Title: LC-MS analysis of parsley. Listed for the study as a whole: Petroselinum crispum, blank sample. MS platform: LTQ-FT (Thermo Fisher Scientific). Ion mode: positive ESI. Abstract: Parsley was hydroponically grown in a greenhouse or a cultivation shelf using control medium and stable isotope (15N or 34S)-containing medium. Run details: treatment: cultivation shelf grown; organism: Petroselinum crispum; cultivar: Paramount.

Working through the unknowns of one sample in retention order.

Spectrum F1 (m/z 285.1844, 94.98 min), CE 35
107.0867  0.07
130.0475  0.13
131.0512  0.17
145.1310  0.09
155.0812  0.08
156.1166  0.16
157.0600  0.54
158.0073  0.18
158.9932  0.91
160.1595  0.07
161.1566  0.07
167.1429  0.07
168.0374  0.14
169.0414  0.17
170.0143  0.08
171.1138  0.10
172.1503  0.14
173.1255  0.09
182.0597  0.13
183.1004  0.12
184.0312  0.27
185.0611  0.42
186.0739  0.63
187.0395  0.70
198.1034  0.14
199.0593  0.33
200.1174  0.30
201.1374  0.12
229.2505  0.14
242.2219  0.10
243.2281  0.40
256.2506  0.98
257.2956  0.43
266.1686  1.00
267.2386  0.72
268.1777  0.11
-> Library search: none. No formula scored well. Fragments with one fitting formula: 167.1429 C11H19O+.

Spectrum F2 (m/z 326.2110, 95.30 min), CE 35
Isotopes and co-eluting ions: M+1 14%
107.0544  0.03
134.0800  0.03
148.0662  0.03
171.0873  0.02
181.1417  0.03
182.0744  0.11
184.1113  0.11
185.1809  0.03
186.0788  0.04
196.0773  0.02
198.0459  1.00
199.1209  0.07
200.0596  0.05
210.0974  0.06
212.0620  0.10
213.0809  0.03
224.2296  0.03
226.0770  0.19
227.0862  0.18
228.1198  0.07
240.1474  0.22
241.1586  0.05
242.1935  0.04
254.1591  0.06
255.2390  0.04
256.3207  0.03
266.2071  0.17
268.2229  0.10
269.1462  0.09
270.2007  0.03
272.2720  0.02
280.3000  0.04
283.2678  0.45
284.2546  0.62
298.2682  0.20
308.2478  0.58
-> Best ion formula, uncertain: C21H28NO2+. Another ion of the same compound would help confirm this. Some main peaks are unassigned, so the spectrum may be mixed.

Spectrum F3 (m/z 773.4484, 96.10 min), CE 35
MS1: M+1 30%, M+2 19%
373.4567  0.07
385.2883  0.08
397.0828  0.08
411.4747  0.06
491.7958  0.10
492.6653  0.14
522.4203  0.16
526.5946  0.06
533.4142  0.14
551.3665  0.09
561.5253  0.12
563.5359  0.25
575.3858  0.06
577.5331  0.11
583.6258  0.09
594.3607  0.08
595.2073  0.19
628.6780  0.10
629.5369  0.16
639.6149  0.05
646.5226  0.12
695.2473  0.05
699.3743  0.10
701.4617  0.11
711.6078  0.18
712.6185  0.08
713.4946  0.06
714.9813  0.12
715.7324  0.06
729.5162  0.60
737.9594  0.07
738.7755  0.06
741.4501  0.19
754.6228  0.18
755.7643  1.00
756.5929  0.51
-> Best ion formula, uncertain: C41H66NaO12+. This scan alone may not settle the call. Some main peaks are unassigned, so the spectrum may be mixed.

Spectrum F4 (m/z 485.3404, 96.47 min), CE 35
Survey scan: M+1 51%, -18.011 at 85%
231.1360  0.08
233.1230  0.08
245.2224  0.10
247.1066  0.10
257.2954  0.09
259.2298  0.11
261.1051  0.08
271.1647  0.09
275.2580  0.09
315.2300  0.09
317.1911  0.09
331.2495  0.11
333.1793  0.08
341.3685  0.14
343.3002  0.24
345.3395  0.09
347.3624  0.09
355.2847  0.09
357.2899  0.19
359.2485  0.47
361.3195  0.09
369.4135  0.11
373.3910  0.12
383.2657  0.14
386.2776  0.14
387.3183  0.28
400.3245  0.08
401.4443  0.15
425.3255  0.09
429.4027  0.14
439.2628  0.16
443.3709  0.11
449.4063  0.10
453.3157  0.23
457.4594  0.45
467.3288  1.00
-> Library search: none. No formula scored well. Neutral losses: H2O to 467.3288, CH4O to 453.3157.

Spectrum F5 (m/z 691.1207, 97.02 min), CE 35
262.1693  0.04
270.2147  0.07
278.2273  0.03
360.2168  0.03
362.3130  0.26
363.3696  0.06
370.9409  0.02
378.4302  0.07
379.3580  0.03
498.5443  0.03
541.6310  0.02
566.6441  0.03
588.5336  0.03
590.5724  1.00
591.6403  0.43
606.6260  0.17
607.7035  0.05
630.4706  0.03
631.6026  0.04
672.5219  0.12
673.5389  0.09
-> Reads as inorganic or metal-containing ion. The spectrum may be mixed.

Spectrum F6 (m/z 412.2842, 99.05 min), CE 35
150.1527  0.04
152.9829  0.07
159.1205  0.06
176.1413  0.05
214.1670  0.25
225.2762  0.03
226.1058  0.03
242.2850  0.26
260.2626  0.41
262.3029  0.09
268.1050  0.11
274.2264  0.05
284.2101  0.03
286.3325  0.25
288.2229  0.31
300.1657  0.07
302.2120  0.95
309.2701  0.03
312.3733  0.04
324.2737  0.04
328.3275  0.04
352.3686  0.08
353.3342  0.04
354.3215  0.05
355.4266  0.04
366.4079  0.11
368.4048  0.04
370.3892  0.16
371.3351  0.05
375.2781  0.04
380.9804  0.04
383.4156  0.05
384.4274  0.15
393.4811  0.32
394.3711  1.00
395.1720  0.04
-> Best ion formula, uncertain: C26H38NO3+. Some main peaks are unassigned, so the spectrum may be mixed.

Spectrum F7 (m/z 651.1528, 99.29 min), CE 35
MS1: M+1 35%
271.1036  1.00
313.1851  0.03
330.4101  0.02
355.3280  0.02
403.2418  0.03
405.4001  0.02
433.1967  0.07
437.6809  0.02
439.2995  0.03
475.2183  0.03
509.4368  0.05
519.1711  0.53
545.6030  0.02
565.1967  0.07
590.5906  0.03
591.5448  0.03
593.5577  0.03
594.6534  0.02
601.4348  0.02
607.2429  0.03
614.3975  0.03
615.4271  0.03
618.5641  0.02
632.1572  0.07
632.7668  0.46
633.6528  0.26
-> Best ion formula, uncertain: C27H32NaO17+.

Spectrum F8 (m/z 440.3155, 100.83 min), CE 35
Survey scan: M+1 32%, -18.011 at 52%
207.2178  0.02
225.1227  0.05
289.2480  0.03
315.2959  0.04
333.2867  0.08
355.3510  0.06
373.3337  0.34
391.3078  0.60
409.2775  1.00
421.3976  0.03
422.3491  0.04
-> Best ion formula, uncertain: C28H42NO3+.

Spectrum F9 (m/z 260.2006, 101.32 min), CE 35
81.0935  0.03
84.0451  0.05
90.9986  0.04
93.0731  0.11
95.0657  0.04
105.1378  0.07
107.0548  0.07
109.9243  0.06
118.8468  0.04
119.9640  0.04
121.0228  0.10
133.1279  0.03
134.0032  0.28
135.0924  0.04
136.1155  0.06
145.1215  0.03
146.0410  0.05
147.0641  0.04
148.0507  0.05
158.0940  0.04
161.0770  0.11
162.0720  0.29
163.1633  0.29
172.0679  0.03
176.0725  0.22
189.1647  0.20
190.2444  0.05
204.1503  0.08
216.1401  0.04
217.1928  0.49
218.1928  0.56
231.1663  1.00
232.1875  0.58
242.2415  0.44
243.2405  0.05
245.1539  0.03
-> Best ion formula, uncertain: C17H26NO+. Some main peaks are unassigned, so the spectrum may be mixed.

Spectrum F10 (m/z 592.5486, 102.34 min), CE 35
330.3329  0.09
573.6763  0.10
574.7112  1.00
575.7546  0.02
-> Reads as inorganic or metal-containing ion.

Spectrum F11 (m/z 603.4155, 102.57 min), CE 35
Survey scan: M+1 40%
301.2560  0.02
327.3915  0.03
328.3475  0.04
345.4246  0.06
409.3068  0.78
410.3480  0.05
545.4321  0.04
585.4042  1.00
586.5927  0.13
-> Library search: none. Tentative formulas, best first: C38H55N2O4+ (45% of fragment height). The first would be C38H54N2O4 as [M+H]+. Assuming C38H55N2O4+: main product ions: 585.4042 C38H53N2O3+, 409.3068 C23H41N2O4+. Neutral losses: H2O to 585.4042.

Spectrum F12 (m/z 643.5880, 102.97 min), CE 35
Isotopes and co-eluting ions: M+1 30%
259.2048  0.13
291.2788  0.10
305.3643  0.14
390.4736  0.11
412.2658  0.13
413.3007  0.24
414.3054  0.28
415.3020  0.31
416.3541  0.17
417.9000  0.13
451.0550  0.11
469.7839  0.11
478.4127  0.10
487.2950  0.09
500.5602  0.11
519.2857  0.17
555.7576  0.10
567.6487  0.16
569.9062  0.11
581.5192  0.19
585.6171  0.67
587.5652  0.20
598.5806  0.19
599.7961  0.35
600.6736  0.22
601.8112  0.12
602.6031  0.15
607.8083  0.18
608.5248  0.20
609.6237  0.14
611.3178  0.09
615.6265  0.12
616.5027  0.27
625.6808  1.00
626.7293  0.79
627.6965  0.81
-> Reads as inorganic or metal-containing ion.

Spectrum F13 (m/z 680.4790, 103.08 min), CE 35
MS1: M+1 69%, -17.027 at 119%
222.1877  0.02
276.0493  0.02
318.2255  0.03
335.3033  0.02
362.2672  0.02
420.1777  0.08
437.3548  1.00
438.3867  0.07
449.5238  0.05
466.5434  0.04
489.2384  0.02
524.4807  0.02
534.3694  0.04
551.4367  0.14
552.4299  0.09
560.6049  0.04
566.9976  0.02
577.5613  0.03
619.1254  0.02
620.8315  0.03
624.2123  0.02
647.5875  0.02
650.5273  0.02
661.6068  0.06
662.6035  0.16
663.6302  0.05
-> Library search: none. Tentative formulas, best first: C42H67NO4P+ (41% of fragment height). Neutral losses: C5H7NO3 to 551.4367.

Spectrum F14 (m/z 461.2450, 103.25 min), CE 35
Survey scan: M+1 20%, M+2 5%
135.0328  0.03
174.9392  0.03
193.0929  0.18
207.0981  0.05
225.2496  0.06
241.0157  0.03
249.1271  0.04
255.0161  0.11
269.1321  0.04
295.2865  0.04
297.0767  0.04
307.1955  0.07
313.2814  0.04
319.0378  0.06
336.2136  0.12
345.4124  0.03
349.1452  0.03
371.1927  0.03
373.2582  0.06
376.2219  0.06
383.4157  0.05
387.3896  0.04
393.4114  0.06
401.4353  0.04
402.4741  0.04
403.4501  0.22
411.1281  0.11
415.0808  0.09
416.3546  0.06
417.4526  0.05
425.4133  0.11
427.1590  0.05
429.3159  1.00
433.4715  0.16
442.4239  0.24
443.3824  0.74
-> Best ion formula, uncertain: C28H38KO3+. Another ion of the same compound would help confirm this. Some main peaks are unassigned, so the spectrum may be mixed.

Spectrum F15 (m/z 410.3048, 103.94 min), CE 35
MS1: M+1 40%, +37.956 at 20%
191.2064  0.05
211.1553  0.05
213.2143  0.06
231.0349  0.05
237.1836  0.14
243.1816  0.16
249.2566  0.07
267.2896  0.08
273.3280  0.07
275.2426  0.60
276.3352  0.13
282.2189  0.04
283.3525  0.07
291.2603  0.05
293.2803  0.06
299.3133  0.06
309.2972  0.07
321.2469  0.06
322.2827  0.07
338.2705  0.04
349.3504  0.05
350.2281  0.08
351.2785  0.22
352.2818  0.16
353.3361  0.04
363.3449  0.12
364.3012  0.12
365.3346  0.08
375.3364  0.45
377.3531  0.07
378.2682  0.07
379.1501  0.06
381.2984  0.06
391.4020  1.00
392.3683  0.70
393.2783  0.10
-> Best ion formula, uncertain: C27H40NO2+. Some main peaks are unassigned, so the spectrum may be mixed.

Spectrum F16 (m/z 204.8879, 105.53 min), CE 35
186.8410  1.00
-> Reads as inorganic or metal-containing ion.

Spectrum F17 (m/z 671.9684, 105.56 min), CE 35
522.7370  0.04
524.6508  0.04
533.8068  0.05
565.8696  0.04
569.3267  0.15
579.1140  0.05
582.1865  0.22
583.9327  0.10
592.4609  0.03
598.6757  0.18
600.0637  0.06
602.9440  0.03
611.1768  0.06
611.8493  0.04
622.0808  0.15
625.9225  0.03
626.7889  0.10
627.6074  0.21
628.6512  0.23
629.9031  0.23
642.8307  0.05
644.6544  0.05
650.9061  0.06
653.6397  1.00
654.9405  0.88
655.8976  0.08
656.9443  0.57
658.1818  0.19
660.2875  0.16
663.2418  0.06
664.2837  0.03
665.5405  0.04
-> Reads as inorganic or metal-containing ion.
